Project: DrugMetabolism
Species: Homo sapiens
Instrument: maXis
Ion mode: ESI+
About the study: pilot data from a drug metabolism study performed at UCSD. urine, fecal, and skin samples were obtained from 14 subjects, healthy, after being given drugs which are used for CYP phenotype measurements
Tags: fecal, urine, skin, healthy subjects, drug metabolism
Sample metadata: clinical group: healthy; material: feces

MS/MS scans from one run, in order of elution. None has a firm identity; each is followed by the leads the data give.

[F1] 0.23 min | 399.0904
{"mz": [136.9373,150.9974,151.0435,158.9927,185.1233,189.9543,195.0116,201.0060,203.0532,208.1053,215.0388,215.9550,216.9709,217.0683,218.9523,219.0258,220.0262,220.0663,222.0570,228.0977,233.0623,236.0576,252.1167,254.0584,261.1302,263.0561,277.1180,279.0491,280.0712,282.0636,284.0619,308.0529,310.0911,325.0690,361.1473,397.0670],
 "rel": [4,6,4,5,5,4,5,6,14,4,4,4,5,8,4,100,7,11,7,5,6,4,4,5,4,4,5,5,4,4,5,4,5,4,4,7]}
Neutral losses: C6H12O6 to 219.0258. No confident formula. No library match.

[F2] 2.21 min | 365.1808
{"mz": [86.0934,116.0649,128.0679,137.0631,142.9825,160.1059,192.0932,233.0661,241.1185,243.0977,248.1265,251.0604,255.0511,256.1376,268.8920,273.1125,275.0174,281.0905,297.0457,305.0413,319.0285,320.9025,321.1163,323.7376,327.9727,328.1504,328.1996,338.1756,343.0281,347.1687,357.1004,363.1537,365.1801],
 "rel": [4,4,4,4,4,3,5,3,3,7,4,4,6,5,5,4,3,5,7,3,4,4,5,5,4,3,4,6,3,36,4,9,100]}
Neutral losses: H2O to 347.1687. Small ions: 160.1059 C6H14N3O2+. No confident formula. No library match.

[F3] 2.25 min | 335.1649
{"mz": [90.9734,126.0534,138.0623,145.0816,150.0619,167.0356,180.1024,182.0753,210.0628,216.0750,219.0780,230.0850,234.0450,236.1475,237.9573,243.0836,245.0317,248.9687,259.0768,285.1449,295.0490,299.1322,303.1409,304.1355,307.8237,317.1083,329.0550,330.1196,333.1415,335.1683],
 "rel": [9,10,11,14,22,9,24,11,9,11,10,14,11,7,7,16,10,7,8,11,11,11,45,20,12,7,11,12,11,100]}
Best ion formula, uncertain: C13H28NaO8+. Another ion of the same compound would help confirm this. Some main peaks are unassigned, so the spectrum may be mixed.

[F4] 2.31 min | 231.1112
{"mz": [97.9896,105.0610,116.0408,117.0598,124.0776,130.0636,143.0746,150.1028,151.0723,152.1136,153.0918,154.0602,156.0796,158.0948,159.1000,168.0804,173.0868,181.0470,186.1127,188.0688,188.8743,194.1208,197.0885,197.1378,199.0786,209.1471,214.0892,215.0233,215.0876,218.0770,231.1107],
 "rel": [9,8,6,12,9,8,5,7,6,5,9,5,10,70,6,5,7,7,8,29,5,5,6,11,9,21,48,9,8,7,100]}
Composition C13H15N2O2+; not identified further.

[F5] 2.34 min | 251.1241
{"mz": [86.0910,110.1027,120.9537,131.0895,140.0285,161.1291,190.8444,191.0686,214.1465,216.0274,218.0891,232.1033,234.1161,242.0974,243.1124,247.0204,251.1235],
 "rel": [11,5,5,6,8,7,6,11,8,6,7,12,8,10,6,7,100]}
Best ion formula, uncertain: C12H20NaO4+. Another ion of the same compound would help confirm this.

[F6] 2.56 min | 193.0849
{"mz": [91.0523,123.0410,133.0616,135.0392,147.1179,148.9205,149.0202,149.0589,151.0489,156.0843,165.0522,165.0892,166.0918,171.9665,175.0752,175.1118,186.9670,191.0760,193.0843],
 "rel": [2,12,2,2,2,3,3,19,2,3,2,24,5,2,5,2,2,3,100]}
Composition C11H13O3+; not identified further. A better scan would help confirm this. Confidence 0.98.
Peak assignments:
  m/z 193.0843 precursor
  m/z 175.0752 C11H11O2+ (H2O lost)
  m/z 165.0892 C10H13O2+ (CO lost)
  m/z 165.0522 C9H9O3+ (C2H4 lost)
  m/z 149.0589 C9H9O2+ (C2H4O lost)
  m/z 91.0523 C7H7+

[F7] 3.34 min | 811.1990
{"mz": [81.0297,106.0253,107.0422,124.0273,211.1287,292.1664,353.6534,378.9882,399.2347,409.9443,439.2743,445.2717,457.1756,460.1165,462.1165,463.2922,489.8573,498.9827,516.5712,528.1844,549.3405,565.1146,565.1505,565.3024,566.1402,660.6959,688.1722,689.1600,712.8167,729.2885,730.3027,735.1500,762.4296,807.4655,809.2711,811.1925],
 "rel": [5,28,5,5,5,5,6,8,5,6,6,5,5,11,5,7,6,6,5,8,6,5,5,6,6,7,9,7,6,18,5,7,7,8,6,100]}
Ion C42H31N6O12+, likely [M+H]+ of C42H30N6O12; structure open.

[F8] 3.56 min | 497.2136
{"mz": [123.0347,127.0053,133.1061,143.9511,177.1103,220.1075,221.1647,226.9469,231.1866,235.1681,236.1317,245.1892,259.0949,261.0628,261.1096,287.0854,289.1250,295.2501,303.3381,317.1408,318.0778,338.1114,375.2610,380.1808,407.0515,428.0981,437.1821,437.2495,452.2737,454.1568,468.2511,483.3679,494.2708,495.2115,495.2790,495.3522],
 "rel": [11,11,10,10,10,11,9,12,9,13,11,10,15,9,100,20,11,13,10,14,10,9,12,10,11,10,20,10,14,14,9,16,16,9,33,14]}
Best ion formula, uncertain: C26H34NaO8+.

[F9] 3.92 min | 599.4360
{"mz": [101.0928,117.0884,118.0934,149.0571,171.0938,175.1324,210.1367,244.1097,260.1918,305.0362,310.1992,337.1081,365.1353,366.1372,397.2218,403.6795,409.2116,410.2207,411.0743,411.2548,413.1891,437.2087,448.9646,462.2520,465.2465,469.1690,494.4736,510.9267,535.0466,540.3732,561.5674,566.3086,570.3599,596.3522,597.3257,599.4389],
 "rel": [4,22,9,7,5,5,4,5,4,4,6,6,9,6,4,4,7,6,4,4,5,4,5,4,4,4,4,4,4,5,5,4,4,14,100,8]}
Composition C30H63O11+; not identified further. A better scan would help confirm this. Some main peaks are unassigned, so the spectrum may be mixed.

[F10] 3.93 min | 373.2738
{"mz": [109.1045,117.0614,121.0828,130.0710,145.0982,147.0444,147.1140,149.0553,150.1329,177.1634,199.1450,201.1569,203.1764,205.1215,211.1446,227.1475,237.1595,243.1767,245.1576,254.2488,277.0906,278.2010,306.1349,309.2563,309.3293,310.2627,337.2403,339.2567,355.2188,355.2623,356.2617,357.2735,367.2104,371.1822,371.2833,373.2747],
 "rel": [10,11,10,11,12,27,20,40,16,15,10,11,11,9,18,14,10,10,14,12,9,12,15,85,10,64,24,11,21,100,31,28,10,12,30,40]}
Best ion formula, uncertain: C24H37O3+.

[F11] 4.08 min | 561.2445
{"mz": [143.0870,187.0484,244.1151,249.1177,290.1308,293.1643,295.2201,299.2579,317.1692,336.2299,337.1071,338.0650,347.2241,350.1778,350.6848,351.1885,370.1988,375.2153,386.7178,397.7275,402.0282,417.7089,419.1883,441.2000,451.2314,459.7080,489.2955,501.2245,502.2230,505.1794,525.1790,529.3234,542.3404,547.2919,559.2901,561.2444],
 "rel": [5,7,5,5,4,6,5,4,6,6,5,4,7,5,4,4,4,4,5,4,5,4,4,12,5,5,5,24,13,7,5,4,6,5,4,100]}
Neutral losses: C4H8 to 505.1794, C2H4O2 to 501.2245. No confident formula. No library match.

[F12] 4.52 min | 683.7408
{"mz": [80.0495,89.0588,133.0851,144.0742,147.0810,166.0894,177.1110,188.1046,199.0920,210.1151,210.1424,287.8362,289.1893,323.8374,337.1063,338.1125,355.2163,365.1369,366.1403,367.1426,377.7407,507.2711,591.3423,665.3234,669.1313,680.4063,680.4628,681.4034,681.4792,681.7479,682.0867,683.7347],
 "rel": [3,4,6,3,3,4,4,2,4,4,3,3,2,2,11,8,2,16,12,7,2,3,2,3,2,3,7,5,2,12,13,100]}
Small ions: 89.0588 C4H9O2+, 80.0495 C5H6N+. Possible markers: 89.0588 (polyethylene glycol unit). No confident formula. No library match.

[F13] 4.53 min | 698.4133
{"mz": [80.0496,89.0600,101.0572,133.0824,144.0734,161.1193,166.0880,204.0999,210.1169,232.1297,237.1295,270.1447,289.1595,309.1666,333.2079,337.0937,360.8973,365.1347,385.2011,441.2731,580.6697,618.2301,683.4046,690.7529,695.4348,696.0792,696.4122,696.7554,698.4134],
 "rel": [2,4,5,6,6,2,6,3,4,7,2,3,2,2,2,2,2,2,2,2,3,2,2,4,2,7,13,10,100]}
Small ions: 89.0600 C4H9O2+, 80.0496 C5H6N+. Possible markers: 89.0600 (polyethylene glycol unit). No confident formula. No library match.

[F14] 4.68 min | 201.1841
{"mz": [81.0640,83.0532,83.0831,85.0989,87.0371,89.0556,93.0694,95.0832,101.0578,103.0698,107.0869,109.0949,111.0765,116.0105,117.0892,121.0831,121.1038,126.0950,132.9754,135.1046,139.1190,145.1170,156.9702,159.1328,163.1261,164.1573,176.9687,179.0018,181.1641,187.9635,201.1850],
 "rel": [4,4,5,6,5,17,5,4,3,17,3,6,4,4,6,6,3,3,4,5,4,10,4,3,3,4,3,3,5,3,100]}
Best ion formula, uncertain: C12H25O2+.

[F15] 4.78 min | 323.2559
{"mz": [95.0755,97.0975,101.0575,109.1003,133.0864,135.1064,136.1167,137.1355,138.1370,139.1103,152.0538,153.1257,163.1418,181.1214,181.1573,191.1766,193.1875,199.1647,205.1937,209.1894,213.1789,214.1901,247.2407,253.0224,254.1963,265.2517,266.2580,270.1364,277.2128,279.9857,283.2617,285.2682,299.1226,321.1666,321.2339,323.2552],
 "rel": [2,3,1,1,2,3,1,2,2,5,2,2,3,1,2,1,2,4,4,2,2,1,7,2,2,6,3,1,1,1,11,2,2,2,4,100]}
Best ion formula, uncertain: C20H35O3+. A better scan would help confirm this. Confidence 0.70.
Peak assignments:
  m/z 323.2552 precursor
  m/z 277.2128 C18H29O2+ (C2H6O lost)
  m/z 265.2517 C18H33O+ (C2H2O2 lost)
  m/z 247.2407 C18H31+ (C2H4O3 lost)
  m/z 209.1894 C14H25O+
  m/z 205.1937 C15H25+
  m/z 191.1766 C14H23+
  m/z 181.1573 C12H21O+
  m/z 181.1214 C11H17O2+
  m/z 153.1257 C10H17O+
  m/z 139.1103 C9H15O+
  m/z 109.1003 C8H13+
